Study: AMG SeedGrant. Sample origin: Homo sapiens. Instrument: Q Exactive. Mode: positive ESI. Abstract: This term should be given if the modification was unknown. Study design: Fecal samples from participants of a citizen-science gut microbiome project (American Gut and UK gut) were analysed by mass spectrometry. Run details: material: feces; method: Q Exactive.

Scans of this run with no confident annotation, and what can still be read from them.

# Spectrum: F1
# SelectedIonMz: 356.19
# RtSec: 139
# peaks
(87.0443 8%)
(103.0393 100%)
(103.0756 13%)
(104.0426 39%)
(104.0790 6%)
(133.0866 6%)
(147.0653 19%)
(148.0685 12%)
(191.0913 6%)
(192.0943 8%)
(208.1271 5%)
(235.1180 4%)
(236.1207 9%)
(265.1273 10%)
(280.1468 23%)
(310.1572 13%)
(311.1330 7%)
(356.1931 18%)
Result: By mass alone: 147.0653 C6H11O4+, 133.0866 C6H13O3+, 103.0756 C5H11O2+, 103.0393 C4H7O3+, 87.0443 C4H7O2+. Formula: undetermined. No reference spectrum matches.

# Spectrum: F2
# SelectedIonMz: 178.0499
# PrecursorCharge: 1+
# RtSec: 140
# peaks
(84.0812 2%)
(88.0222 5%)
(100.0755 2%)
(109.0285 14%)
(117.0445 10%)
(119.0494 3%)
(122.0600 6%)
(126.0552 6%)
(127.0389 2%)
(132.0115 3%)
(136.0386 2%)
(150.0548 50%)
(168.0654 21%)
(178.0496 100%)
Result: By mass alone: 122.0600 C7H8NO+, 117.0445 C7H5N2+, 109.0285 C6H5O2+. Formula: undetermined. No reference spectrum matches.

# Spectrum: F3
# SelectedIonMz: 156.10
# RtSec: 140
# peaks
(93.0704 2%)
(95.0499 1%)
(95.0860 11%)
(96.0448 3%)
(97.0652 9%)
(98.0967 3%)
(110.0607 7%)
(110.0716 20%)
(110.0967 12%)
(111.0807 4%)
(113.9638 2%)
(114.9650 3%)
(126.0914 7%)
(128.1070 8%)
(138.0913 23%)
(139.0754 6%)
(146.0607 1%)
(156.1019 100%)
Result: By mass alone: 138.0913 C8H12NO+, 128.1070 C7H14NO+, 110.0716 C5H8N3+, 110.0607 C6H8NO+, 96.0448 C5H6NO+. Formula: undetermined. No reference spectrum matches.

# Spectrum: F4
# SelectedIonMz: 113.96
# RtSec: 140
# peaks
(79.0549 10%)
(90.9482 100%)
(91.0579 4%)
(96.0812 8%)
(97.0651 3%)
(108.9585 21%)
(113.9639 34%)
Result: Formula: undetermined. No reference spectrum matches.

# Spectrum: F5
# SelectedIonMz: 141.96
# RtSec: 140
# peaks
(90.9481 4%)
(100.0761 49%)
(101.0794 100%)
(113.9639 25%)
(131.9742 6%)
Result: Likely inorganic or metal-containing ion. A better scan would help confirm this.

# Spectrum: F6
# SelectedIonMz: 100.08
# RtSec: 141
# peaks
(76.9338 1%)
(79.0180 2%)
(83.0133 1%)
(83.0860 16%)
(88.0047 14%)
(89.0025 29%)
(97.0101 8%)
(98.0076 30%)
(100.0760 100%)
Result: Formula: undetermined. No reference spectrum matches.

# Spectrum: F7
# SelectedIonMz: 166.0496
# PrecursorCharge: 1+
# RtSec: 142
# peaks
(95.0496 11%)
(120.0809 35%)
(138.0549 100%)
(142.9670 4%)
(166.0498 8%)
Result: By mass alone: 138.0549 C7H8NO2+, 95.0496 C6H7O+. Formula: undetermined. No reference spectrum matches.

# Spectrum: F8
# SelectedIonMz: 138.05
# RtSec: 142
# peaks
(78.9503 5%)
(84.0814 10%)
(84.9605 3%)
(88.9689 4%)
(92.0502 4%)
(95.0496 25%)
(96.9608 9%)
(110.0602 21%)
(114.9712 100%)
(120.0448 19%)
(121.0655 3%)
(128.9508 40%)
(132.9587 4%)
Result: Formula: undetermined. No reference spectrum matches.

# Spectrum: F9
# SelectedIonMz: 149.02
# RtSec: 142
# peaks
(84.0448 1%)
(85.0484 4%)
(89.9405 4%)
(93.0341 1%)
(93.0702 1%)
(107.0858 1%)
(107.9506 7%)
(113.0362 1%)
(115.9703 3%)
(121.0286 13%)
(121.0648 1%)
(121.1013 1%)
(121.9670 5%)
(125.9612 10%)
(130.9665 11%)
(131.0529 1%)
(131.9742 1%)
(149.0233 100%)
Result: Likely inorganic or metal-containing ion.

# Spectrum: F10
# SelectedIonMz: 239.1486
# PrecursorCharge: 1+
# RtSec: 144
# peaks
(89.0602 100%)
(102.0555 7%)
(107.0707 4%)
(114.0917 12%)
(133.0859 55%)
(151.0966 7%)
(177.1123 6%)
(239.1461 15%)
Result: By mass alone: 151.0966 C6H15O4+, 133.0859 C6H13O3+, 114.0917 C6H12NO+, 102.0555 C4H8NO2+, 89.0602 C4H9O2+. Formula: undetermined. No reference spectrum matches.

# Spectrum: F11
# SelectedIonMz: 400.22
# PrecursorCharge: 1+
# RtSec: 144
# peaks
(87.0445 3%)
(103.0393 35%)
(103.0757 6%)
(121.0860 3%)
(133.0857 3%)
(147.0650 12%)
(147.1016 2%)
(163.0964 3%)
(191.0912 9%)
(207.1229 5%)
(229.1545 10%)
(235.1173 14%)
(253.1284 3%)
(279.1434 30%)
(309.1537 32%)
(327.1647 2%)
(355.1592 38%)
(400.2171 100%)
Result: By mass alone: 147.1016 C7H15O3+, 133.0857 C6H13O3+, 121.0860 C5H13O3+, 103.0757 C5H11O2+, 103.0393 C4H7O3+, 87.0445 C4H7O2+. Formula: undetermined. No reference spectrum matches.

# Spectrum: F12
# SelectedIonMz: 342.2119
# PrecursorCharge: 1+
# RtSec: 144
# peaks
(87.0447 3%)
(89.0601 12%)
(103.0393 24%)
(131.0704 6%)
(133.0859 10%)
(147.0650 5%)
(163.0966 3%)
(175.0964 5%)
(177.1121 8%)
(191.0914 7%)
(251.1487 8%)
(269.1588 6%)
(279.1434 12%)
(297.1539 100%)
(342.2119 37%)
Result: By mass alone: 133.0859 C6H13O3+, 131.0704 C6H11O3+, 103.0393 C4H7O3+, 89.0601 C4H9O2+. Formula: undetermined. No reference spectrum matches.

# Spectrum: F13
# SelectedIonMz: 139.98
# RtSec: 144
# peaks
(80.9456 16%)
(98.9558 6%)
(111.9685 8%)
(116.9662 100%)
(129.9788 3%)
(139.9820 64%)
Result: Likely inorganic or metal-containing ion.

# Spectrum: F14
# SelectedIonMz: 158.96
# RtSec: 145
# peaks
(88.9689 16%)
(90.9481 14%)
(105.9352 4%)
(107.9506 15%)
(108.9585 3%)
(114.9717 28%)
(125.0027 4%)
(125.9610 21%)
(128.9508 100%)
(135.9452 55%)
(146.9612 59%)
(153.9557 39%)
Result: Likely inorganic or metal-containing ion.

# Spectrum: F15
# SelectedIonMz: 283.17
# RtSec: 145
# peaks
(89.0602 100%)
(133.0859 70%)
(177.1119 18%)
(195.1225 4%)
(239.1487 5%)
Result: By mass alone: 133.0859 C6H13O3+, 89.0602 C4H9O2+. Formula: undetermined. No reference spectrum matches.

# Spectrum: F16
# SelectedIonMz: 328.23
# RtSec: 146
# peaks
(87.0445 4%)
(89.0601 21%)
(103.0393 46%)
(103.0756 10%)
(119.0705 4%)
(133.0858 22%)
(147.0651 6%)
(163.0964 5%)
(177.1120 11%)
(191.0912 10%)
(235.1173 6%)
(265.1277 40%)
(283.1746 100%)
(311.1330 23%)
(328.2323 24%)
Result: By mass alone: 103.0756 C5H11O2+, 103.0393 C4H7O3+, 89.0601 C4H9O2+. Formula: undetermined. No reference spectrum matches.

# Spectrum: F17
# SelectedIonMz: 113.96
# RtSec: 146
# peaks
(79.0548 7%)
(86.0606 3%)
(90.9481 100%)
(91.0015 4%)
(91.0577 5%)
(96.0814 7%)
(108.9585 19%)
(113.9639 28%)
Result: Formula: undetermined. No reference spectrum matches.

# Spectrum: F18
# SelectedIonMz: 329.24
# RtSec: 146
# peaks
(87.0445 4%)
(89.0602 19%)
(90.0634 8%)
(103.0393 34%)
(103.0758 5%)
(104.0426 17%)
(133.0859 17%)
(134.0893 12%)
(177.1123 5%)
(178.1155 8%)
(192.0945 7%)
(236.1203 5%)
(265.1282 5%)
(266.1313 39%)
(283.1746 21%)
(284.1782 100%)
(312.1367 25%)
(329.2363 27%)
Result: By mass alone: 133.0859 C6H13O3+, 103.0758 C5H11O2+, 103.0393 C4H7O3+, 89.0602 C4H9O2+. Formula: undetermined. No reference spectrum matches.

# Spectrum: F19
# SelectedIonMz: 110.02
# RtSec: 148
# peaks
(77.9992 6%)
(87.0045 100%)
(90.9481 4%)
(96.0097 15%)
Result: Likely magnesium adduct ion: MgC2H4N3O+.

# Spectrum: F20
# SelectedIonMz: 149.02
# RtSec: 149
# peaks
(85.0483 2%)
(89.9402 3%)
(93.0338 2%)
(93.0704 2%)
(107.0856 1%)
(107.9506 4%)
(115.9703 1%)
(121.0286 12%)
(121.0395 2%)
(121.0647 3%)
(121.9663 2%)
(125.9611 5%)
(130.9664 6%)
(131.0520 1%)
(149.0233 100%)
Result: Likely inorganic or metal-containing ion.

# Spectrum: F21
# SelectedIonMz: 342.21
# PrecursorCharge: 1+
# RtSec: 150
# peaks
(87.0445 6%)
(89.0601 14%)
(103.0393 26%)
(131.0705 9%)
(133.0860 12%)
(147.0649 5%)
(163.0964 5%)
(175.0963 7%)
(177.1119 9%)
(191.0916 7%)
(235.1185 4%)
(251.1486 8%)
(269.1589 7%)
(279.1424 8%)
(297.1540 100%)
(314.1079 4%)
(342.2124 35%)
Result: By mass alone: 133.0860 C6H13O3+, 131.0705 C6H11O3+, 103.0393 C4H7O3+, 89.0601 C4H9O2+, 87.0445 C4H7O2+. Formula: undetermined. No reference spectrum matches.

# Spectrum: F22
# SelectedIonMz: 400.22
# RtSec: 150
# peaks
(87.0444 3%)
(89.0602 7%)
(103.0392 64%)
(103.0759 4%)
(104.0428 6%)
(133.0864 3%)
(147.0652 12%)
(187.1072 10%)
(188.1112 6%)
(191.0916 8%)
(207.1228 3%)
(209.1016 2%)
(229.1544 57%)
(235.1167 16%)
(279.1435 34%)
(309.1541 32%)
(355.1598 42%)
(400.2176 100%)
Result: By mass alone: 147.0652 C6H11O4+, 103.0759 C5H11O2+, 103.0392 C4H7O3+, 89.0602 C4H9O2+. Formula: undetermined. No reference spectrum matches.

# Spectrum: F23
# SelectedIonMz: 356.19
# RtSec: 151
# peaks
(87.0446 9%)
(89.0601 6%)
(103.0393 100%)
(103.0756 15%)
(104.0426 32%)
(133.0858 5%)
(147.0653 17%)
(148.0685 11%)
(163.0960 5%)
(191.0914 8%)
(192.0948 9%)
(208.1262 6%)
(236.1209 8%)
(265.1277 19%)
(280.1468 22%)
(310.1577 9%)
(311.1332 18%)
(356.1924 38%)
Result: By mass alone: 147.0653 C6H11O4+, 103.0756 C5H11O2+, 103.0393 C4H7O3+, 89.0601 C4H9O2+, 87.0446 C4H7O2+. Formula: undetermined. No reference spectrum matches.

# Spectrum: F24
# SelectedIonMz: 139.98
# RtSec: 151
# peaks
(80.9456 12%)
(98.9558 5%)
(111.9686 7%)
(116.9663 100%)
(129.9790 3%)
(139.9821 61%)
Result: Likely inorganic or metal-containing ion.

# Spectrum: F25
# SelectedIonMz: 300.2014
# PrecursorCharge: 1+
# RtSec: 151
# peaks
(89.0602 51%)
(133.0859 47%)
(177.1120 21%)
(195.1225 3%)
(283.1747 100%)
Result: By mass alone: 89.0602 C4H9O2+. Formula: undetermined. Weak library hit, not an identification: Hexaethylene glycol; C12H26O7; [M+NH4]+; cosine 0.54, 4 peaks.
